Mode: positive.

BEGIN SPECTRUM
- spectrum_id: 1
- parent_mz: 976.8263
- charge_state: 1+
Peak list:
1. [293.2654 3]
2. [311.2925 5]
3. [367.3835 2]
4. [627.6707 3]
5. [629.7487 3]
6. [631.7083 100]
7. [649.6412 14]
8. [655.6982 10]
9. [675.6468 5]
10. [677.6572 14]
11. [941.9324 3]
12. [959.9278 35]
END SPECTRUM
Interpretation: Composition C63H110NO6+; not identified further. This scan alone may not settle the call. Retention time: 71.0 min.
Fragment ions: 677.6572: C48H85O+ | 631.7083: C45H91+

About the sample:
Organism: Homo sapiens
Mass spectrometer: LTQ Orbitrap Velos
Sample metadata: material: Calu-3 2B4 cells; treatment: MERS-CoV delta16 mutant infection; time: 18 hours; method: lipidomics, positive mode
Project: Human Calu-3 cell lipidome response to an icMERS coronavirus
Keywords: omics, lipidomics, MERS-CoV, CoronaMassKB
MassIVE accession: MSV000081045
